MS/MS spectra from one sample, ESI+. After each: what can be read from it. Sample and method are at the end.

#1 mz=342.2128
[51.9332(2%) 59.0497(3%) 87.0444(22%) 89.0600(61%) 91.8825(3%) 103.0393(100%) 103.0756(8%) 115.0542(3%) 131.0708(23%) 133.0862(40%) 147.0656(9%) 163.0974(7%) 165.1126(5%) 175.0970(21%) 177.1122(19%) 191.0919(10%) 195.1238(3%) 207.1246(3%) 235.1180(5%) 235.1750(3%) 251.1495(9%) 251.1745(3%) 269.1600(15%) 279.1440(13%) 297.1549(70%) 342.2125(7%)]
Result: Tentatively CCOC(=O)COCCOCCOCCOCCOCCO or a related isomer (C14H28O8, [M+NH4]+). It comes off at 99 s.
Candidates for C14H28O8 [M+NH4]+, with the chance of each: CCOC(=O)COCCOCCOCCOCCOCCO (0.42); other (0.58)
Annotated peaks: 87.0444: C4H7O2+; 89.0600: C4H9O2+; 103.0393: C4H7O3+; 103.0756: C5H11O2+; 131.0708: C6H11O3+; 133.0862: C6H13O3+; 147.0656: C6H11O4+; 163.0974: C7H15O4+; 165.1126: C7H17O4+; 175.0970: C8H15O4+; 177.1122: C8H17O4+; 251.1495: C11H23O6+ loss of C3H9NO2; 269.1600: C11H25O7+ loss of C3H7NO; 279.1440: C12H23O7+ loss of C2H9NO; 297.1549: C12H25O8+ loss of C2H7N; 342.2125: precursor

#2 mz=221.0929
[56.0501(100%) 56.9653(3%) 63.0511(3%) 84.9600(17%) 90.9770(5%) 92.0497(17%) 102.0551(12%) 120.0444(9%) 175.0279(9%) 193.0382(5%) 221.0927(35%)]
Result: Likely formula C11H12N2O3 ([M+H]+, ion C11H13N2O3+). It comes off at 138 s.
Candidates for C11H12N2O3 [M+H]+, with the chance of each: 1-(phenylcarbamoyl)azetidine-2-carboxylic acid, O=C(O)C1CCN1C(=O)Nc1ccccc1 (0.16); other (0.84)
Annotated peaks: 56.0501: C3H6N+; 92.0497: C6H6N+; 102.0551: C4H8NO2+; 120.0444: C7H6NO+; 221.0927: precursor

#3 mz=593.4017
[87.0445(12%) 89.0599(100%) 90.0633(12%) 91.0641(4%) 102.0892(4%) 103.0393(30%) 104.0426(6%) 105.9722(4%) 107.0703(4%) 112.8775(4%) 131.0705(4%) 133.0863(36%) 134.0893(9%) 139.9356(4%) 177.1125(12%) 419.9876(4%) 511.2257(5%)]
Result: By mass alone: 133.0863 C6H13O3+, 103.0393 C4H7O3+, 89.0599 C4H9O2+, 87.0445 C4H7O2+. It comes off at 117 s.

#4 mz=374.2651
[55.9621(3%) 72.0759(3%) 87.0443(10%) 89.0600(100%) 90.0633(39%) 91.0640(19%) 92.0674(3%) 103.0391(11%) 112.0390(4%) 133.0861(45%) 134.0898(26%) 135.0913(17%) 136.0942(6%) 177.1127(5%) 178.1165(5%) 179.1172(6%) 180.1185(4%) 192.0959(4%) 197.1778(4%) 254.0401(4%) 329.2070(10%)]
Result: By mass alone: 133.0861 C6H13O3+, 103.0391 C4H7O3+, 89.0600 C4H9O2+, 87.0443 C4H7O2+. It comes off at 110 s.

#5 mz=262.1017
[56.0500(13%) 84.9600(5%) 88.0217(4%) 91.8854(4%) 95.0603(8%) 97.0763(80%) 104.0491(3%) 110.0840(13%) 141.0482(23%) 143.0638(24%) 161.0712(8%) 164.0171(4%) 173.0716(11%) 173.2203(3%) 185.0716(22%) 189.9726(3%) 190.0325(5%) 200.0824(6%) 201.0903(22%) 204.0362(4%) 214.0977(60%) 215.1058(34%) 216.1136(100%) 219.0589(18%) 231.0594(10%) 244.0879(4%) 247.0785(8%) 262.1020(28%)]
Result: Precursor loses CH4S to 214.0977. Candidate ion formulas, none certain: C13H16N3OS+ (97% of fragment height). The first would be C13H15N3OS as [M+H]+. If C13H16N3OS+: main product ions: 231.0594 C12H11N2OS+, 219.0589 C11H11N2OS+, 216.1136 C12H14N3O+, 214.0977 C12H12N3O+, 200.0824 C11H10N3O+, 190.0325 C10H8NOS+, 185.0716 C11H9N2O+, 173.0716 C10H9N2O+, 164.0171 C8H6NOS+, 161.0712 C9H9N2O+, 143.0638 C6H11N2S+, 141.0482 C6H9N2S+, 97.0763 C5H9N2+, 95.0603 C5H7N2+, 56.0500 C3H6N+. It comes off at 151 s.

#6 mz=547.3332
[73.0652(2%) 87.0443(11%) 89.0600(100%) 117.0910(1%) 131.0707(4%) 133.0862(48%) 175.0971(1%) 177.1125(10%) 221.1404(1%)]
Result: Likely dodecaethylene glycol, OCCOCCOCCOCCOCCOCCOCCOCCOCCOCCOCCOCCO (C24H50O13, [M+H]+). Likely class: Organooxygen compounds. It comes off at 117 s.
Candidates for C24H50O13 [M+H]+, with the chance of each: dodecaethylene glycol, OCCOCCOCCOCCOCCOCCOCCOCCOCCOCCOCCOCCO (0.84); other (0.16)
Annotated peaks: 87.0443: C4H7O2+; 89.0600: C4H9O2+ (*CCOCCO); 133.0862: C6H13O3+ (*CCOCCOCCO); 177.1125: C8H17O4+ (*CCOCCOCCOCCO)

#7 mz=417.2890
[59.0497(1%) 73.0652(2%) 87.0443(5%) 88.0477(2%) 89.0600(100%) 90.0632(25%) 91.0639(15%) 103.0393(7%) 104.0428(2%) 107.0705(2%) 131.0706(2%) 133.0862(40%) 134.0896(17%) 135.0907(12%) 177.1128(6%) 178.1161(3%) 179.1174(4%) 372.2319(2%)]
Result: Best ion formula, uncertain: C18H42NO9+. The selected precursor is its M+1 isotope peak. It comes off at 113 s.

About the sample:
Species: Homo sapiens
Mass spectrometer: Q Exactive
Study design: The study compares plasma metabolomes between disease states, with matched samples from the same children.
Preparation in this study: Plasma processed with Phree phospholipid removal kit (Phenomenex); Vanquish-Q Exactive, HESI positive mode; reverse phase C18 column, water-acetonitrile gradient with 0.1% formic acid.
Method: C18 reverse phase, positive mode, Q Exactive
Clinical group: other illness (unspecified)
Material: blood plasma
Extract: methanol-water 4:1
Data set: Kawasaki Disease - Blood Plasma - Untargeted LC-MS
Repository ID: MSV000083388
